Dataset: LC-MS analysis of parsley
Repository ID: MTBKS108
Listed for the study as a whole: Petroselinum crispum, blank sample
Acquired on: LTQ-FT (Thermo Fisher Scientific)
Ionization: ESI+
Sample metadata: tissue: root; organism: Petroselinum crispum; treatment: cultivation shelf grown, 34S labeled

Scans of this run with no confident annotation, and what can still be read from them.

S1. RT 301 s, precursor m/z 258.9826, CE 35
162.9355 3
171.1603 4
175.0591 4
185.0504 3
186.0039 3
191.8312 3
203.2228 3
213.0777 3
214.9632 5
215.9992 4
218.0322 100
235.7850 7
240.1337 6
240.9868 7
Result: Tentative composition C7H8BrN4O2+. Some main peaks are unassigned, so the spectrum may be mixed.

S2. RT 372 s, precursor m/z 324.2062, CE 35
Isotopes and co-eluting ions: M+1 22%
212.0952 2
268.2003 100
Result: Tentative composition C20H26N3O+. This scan alone may not settle the call. Some main peaks are unassigned, so the spectrum may be mixed.

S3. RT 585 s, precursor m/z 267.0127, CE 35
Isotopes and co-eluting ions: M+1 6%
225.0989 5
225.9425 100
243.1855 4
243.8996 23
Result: Likely inorganic or metal-containing ion. Estimated probability 0.65.

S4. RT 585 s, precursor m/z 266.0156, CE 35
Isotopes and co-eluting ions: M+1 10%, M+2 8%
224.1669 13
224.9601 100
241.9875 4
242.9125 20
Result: Likely inorganic or metal-containing ion. Estimated probability 0.65.

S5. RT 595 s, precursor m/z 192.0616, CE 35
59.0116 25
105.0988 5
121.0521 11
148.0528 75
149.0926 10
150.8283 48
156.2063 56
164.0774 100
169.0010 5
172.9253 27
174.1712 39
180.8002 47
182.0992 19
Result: Unknown.

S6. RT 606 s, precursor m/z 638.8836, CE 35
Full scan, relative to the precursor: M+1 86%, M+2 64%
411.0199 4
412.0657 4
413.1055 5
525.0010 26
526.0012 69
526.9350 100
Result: Likely inorganic or metal-containing ion. This scan alone may not settle the call. Estimated probability 0.78.

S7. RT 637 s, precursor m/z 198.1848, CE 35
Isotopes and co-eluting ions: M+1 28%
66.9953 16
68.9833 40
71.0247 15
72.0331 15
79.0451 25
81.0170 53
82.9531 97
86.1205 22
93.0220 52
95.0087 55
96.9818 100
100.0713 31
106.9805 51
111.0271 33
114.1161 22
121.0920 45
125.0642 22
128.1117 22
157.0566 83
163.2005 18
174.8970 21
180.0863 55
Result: Tentative composition C12H24NO+. This scan alone may not settle the call. Some main peaks are unassigned, so the spectrum may be mixed.

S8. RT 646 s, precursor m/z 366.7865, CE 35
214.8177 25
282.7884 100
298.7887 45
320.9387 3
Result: Likely inorganic or metal-containing ion. Estimated probability 0.65.

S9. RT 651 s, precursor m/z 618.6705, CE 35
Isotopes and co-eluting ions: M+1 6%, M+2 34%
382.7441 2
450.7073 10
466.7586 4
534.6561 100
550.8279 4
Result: Likely inorganic or metal-containing ion. Estimated probability 0.65.

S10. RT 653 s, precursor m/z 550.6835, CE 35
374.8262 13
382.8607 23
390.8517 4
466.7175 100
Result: Likely inorganic or metal-containing ion. Estimated probability 0.65.

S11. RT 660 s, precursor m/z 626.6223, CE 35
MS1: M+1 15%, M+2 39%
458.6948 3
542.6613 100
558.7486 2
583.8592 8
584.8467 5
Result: Likely inorganic or metal-containing ion. Estimated probability 0.65.

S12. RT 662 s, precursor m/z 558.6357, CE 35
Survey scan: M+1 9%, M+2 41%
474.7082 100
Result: Likely inorganic or metal-containing ion. Estimated probability 0.65.

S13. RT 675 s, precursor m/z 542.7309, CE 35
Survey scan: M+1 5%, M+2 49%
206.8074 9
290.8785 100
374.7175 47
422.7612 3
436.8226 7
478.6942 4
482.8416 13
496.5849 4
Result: Likely inorganic or metal-containing ion. Estimated probability 0.65.

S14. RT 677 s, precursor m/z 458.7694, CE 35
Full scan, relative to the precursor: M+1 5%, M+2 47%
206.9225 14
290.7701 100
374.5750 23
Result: Likely inorganic or metal-containing ion. This scan alone may not settle the call. Estimated probability 0.78.

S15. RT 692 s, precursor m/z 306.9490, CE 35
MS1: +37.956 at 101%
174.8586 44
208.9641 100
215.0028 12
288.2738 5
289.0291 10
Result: Likely inorganic or metal-containing ion. Estimated probability 0.65.

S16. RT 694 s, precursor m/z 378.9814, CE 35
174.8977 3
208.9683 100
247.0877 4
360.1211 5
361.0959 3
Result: Formula candidates: C7H10N4NaO9P2+ (49% of fragment height).

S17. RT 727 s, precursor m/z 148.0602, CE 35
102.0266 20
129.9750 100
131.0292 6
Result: Tentative composition C5H10NO4+. Some main peaks are unassigned, so the spectrum may be mixed.

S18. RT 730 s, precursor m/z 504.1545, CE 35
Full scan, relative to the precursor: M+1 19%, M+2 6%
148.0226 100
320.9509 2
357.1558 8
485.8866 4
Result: Unassigned.

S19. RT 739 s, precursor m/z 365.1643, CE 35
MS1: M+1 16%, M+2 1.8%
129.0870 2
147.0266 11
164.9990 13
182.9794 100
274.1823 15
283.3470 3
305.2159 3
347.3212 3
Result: Tentative composition C12H29O12+. This ion alone may not settle the call. Some main peaks are unassigned, so the spectrum may be mixed.

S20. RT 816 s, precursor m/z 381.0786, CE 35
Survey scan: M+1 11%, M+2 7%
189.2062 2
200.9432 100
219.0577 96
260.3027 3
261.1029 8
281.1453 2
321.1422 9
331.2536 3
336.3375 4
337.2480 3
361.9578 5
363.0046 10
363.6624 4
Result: Formula candidates: C13H23N2O5P2S+ (52% of fragment height).

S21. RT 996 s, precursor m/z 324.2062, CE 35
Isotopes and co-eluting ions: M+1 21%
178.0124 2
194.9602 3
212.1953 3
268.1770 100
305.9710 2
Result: Tentative composition C20H26N3O+. Some main peaks are unassigned, so the spectrum may be mixed.

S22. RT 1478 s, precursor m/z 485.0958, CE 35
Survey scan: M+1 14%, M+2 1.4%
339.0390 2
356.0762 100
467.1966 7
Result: Not annotated.
